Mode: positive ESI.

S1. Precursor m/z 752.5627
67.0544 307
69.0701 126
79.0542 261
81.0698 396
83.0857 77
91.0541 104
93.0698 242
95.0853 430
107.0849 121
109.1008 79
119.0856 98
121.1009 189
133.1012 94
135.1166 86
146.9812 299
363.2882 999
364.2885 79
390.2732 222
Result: By mass alone: 135.1166 C10H15+, 133.1012 C10H13+, 121.1009 C9H13+, 119.0856 C9H11+, 109.1008 C8H13+, 107.0849 C8H11+, 95.0853 C7H11+, 93.0698 C7H9+, 91.0541 C7H7+, 83.0857 C6H11+, 81.0698 C6H9+, 79.0542 C6H7+, 69.0701 C5H9+, 67.0544 C5H7+. Formula candidates: C41H79NNaO9+ (90% of fragment height). It comes off at 9.1 min.

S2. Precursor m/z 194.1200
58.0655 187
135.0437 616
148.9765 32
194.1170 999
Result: Ion C11H16NO2+, likely [M+H]+ of C11H15NO2; structure open. It comes off at 8.7 min.
Assigned peaks: 58.0655 = C3H8N+ | 135.0437 = C8H7O2+ loss of C3H9N | 194.1170 = C11H16NO2+ (precursor)
Candidates for C11H15NO2 [M+H]+, with the chance of each: Butyl 4-aminobenzoate, CCCCOC(=O)c1ccc(N)cc1 (0.36) | pentyl pyridine-4-carboxylate, CCCCCOC(=O)c1ccncc1 (0.04) | something else (0.60)

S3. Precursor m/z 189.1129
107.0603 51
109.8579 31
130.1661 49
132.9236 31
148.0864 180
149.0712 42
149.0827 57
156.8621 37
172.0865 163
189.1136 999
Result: The ion is C10H13N4+. A better scan would help confirm this. It comes off at 8.9 min.
Assigned peaks: 107.0603 = C6H7N2+ loss of C4H6N2 | 148.0864 = C8H10N3+ loss of C2H3N | 149.0827 = C7H9N4+ loss of C3H4 | 172.0865 = C10H10N3+ loss of NH3 | 189.1136 = C10H13N4+ (precursor)

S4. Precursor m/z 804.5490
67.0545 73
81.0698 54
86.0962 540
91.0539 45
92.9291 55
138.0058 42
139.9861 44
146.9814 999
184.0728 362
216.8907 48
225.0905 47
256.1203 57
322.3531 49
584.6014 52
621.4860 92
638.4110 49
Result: Ion C44H80NNaO8P+, likely [M+Na]+ of C44H80NO8P; structure open. Likely class: Glycerophospholipids. It comes off at 9.1 min.
Assigned peaks: 67.0545 = C5H7+ | 81.0698 = C6H9+ | 86.0962 = C5H12N+ | 91.0539 = C7H7+ | 146.9814 = C2H5NaO4P+ | 225.0905 = C15H13O2+

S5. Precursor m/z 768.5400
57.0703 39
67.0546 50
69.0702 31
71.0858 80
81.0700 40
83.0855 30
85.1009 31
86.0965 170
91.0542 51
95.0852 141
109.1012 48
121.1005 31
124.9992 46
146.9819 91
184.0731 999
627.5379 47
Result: By mass alone: 95.0852 C7H11+, 91.0542 C7H7+, 86.0965 C5H12N+, 71.0858 C5H11+. It comes off at 8.7 min.

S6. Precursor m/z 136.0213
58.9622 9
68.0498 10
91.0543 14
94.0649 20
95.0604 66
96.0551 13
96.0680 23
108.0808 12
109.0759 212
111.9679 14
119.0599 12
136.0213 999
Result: Ion formula probably C7H6NS+. This spectrum alone may not be enough to confirm it. It comes off at 8.9 min.

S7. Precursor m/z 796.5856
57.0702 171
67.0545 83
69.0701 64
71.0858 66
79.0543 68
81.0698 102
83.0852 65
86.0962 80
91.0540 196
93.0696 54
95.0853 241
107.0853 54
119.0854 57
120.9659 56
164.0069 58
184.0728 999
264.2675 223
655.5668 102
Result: Ion formula probably C45H83NO8P+. Likely class: Glycerophospholipids. It comes off at 9.1 min.
Assigned peaks: 57.0702 = C4H9+ | 67.0545 = C5H7+ | 69.0701 = C5H9+ | 71.0858 = C5H11+ | 79.0543 = C6H7+ | 81.0698 = C6H9+ | 83.0852 = C6H11+ | 86.0962 = C5H12N+ | 91.0540 = C7H7+ | 93.0696 = C7H9+ | 95.0853 = C7H11+ | 107.0853 = C8H11+ | 119.0854 = C9H11+ | 184.0728 = C5H15NO4P+ | 264.2675 = C18H34N+ | 655.5668 = C43H75O4+

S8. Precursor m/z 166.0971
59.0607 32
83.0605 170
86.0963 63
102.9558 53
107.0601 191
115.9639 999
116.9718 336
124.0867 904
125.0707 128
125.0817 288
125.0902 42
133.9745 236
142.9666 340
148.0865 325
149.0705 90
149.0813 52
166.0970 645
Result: Ion formula probably C8H12N3O+. It comes off at 8.8 min.

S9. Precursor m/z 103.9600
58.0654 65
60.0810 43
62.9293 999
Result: Likely inorganic or metal-containing ion. A better scan would help confirm this. It comes off at 9.1 min.

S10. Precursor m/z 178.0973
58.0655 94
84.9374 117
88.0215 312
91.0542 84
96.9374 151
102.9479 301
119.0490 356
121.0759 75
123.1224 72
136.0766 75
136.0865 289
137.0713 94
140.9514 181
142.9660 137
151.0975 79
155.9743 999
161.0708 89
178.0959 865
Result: Ion formula probably C9H12N3O+. This spectrum alone may not be enough to confirm it. It comes off at 9.0 min.

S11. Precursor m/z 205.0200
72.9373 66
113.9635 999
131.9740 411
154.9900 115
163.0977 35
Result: Likely inorganic or metal-containing ion. It comes off at 8.9 min.

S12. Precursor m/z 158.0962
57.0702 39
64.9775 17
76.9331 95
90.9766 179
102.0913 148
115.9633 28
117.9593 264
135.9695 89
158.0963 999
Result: Likely inorganic or metal-containing ion. A better scan would help confirm this. It comes off at 8.9 min.

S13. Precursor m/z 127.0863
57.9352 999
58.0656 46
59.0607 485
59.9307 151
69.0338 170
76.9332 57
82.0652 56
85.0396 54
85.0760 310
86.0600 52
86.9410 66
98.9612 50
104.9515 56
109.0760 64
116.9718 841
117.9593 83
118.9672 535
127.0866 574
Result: Ion C6H11N2O+, likely [M+H]+ of C6H10N2O; structure open. It comes off at 8.8 min.

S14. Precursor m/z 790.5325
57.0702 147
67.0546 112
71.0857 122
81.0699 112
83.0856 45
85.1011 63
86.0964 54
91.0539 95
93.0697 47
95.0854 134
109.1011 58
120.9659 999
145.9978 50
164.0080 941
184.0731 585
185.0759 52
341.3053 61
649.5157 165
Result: Ion formula probably C43H78NNaO8P+. Likely class: Glycerophospholipids. It comes off at 9.1 min.
Assigned peaks: 57.0702 = C4H9+ | 67.0546 = C5H7+ | 71.0857 = C5H11+ | 81.0699 = C6H9+ | 83.0856 = C6H11+ | 85.1011 = C6H13+ | 86.0964 = C5H12N+ | 91.0539 = C7H7+ | 93.0697 = C7H9+ | 95.0854 = C7H11+ | 109.1011 = C8H13+ | 145.9978 = C2H6NNaO3P+ | 164.0080 = C2H8NNaO4P+ | 341.3053 = C21H41O3+

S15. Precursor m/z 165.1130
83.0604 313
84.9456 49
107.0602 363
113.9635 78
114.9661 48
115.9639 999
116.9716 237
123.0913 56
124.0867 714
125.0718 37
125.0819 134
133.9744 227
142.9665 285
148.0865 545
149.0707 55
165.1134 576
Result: Ion formula probably C8H13N4+. It comes off at 8.9 min.
Assigned peaks: 83.0604 = C4H7N2+ loss of C4H6N2 | 107.0602 = C6H7N2+ loss of C2H6N2 | 123.0913 = C7H11N2+ loss of CH2N2 | 124.0867 = C6H10N3+ loss of C2H3N | 125.0819 = C5H9N4+ loss of C3H4 | 148.0865 = C8H10N3+ loss of NH3 | 165.1134 = C8H13N4+ (precursor)

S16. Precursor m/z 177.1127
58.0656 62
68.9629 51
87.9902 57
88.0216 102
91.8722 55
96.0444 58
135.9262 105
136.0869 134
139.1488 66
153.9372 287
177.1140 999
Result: Ion formula probably C9H13N4+. A better scan would help confirm this. It comes off at 8.8 min.

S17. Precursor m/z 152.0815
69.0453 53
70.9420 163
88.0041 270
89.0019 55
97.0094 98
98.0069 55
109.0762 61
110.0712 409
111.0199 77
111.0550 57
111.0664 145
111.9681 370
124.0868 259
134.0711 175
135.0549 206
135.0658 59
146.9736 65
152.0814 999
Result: Ion formula probably C7H10N3O+. It comes off at 8.7 min.

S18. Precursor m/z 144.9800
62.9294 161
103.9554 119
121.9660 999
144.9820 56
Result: Likely inorganic or metal-containing ion. A better scan would help confirm this. It comes off at 8.9 min.

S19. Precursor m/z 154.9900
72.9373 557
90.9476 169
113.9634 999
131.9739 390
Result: Likely inorganic or metal-containing ion. It comes off at 9.0 min.

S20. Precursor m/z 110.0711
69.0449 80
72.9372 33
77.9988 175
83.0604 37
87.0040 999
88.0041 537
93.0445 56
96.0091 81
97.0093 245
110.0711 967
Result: Ion formula probably C5H8N3+. This spectrum alone may not be enough to confirm it. Much of the strong signal is not assigned to this ion. It comes off at 9.0 min.

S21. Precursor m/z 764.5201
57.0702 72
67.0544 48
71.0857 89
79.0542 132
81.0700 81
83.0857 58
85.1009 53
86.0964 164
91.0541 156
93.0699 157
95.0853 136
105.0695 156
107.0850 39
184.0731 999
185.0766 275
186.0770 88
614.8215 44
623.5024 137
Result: Ion formula probably C43H75NO8P+. Likely class: Glycerophospholipids. It comes off at 8.8 min.
Assigned peaks: 57.0702 = C4H9+ | 67.0544 = C5H7+ | 71.0857 = C5H11+ | 79.0542 = C6H7+ | 81.0700 = C6H9+ | 83.0857 = C6H11+ | 85.1009 = C6H13+ | 86.0964 = C5H12N+ | 91.0541 = C7H7+ | 93.0699 = C7H9+ | 95.0853 = C7H11+ | 105.0695 = C8H9+ | 184.0731 = C5H15NO4P+ | 623.5024 = C41H67O4+

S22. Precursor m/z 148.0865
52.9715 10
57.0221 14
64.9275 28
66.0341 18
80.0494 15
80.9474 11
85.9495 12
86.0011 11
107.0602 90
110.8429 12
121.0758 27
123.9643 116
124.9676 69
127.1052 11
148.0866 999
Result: The ion is C8H10N3+. It comes off at 8.9 min.

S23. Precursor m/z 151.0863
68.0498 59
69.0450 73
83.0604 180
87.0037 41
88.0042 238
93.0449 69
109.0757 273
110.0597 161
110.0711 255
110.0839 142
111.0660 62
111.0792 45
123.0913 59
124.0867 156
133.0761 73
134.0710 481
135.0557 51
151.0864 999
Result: The ion is C8H11N2O+. It comes off at 8.8 min.

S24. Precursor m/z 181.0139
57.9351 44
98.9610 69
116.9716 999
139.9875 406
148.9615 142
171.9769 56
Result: Likely inorganic or metal-containing ion. It comes off at 9.1 min.

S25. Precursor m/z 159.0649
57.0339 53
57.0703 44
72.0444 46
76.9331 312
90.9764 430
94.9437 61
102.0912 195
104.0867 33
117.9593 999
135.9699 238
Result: Likely inorganic or metal-containing ion. It comes off at 8.9 min.

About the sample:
Mass spectrometer: Q Exactive
Run type: blank
Study: ABX 3D Mouse Plates 22-28
Tags: 3DMouse
